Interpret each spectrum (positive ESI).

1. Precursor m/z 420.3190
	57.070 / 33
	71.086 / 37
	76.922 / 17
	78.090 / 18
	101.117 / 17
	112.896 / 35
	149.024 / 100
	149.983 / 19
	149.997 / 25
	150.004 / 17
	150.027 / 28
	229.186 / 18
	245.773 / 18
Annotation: The ion is C26H43O4+. The selected precursor is its M+1 isotope peak. Observed at 953 s. Collision energy 35.

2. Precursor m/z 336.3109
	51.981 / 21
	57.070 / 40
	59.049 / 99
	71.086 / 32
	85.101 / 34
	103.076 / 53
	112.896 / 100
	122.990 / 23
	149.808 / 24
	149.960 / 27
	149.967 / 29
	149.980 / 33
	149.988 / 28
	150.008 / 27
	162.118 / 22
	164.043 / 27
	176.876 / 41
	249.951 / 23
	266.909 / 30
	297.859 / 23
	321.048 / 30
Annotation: Peaks explained: 103.076 C5H11O2+, 59.049 C3H7O+, 57.070 C4H9+. Best ion formula, uncertain: C18H42NO4+. Some main peaks are unassigned, so the spectrum may be mixed. Observed at 952 s. Collision energy 35.

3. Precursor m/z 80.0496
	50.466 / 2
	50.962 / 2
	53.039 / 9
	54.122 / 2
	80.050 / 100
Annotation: Neutral losses: HCN to 53.039. The ion is C5H6N+. This scan alone may not settle the call. Confidence 0.98. Observed at 954 s. Collision energy 35.

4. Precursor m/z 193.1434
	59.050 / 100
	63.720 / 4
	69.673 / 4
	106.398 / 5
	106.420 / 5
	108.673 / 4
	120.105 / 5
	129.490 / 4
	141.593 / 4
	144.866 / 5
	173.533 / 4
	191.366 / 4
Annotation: The ion is C9H21O4+. Confidence 0.97. Observed at 949 s. Collision energy 35.

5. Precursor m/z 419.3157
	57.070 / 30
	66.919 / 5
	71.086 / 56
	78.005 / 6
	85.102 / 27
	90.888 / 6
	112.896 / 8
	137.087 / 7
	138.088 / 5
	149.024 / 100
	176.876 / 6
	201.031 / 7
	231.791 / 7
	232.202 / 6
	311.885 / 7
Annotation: Candidate ion formulas, none certain: C26H43O4+ 0.82. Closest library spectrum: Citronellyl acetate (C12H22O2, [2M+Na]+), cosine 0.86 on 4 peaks; too weak to name it. Observed at 947 s. Collision energy 35.

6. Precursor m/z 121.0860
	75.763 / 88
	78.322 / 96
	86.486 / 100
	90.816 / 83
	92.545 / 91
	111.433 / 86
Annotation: The ion is C5H13O3+. This scan alone may not settle the call. Some main peaks are unassigned, so the spectrum may be mixed. Observed at 949 s. Collision energy 35.

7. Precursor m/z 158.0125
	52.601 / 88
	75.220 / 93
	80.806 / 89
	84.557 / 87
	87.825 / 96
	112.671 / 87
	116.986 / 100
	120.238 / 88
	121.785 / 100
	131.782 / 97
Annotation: Likely calcium adduct ion: CaC4H8NO3+. This scan alone may not settle the call. Confidence 0.85. Observed at 951 s. Collision energy 35.

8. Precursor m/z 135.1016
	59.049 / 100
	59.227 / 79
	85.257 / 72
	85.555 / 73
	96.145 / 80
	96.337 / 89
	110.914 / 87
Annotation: The ion is C6H15O3+. This scan alone may not settle the call. Some main peaks are unassigned, so the spectrum may be mixed. Observed at 949 s. Collision energy 35.

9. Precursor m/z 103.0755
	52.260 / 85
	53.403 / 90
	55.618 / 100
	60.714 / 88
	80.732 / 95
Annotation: The ion is C5H11O2+. This scan alone may not settle the call. Some main peaks are unassigned, so the spectrum may be mixed. Observed at 950 s. Collision energy 35.

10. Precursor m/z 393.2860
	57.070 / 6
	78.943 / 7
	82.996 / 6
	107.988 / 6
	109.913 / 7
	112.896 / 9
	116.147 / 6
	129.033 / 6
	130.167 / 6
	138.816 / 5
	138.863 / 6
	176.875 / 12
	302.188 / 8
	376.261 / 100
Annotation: Neutral losses: NH3 to 376.261. Best ion formula, uncertain: C21H37N4O3+. This scan alone may not settle the call. Confidence 0.85. Observed at 953 s. Collision energy 35.

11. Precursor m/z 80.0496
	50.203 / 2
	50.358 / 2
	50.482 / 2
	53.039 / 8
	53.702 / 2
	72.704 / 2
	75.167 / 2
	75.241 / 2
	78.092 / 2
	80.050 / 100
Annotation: Neutral losses: HCN to 53.039. The ion is C5H6N+. This scan alone may not settle the call. Observed at 949 s. Collision energy 35.

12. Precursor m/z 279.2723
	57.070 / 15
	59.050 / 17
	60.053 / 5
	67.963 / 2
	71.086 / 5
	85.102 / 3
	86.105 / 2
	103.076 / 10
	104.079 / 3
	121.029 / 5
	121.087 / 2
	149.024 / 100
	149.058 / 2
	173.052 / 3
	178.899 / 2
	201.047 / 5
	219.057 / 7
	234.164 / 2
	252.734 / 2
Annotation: The ion is C15H36NO3+. The selected precursor is its M+1 isotope peak. The spectrum may be mixed. Observed at 953 s. Collision energy 35.

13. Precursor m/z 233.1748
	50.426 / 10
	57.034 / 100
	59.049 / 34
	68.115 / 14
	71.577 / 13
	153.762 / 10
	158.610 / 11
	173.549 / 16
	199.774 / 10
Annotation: Fragment formulas: 59.049 C3H7O+, 57.034 C3H5O+. The ion is C12H25O4+. Confidence 0.95. Observed at 952 s. Collision energy 35.
Ranked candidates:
- Tetrapropylene glycol, CC(O)COC(C)COC(C)COC(C)CO as [M+H-H2O]+, p=4%
- CC=COC(C)COCC(C)OCC(C)O as [M+H]+ (in silico), p=4%
- 3-[3-(3-prop-2-enoxypropoxy)propoxy]propan-1-ol, C=CCOCCCOCCCOCCCO as [M+H]+, p=3%
- not listed, p=89%

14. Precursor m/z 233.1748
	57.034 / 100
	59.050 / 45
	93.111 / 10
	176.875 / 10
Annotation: Best ion formula, uncertain: C12H25O4+. Confidence 0.88. Observed at 947 s. Collision energy 35.
Ranked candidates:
- CC(O)COC(C)COCC(C)OCC(C)O as [M+H-H2O]+, p=4%
- Tetrapropylene glycol, CC(O)COC(C)COC(C)COC(C)CO as [M+H-H2O]+, p=4%
- CC=COCC(C)OCC(C)OCC(C)O as [M+H]+, p=3%
- not listed, p=89%

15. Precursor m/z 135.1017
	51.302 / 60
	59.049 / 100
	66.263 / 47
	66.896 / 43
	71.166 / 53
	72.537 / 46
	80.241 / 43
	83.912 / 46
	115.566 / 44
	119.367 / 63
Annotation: Likely formula C6H14O3 ([M+H]+, ion C6H15O3+). Some main peaks are unassigned, so the spectrum may be mixed. Observed at 954 s. Collision energy 35.

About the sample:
Organism or sample type: Vibrio cholerae
Mass spectrometer: Thermo Fusion Orbitrap
Study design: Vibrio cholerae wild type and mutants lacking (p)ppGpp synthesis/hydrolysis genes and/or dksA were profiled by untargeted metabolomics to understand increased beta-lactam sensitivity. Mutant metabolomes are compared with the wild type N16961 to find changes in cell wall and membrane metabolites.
Method: hilic pos
Strain: N16961 background
Material: bacterial cells
Sample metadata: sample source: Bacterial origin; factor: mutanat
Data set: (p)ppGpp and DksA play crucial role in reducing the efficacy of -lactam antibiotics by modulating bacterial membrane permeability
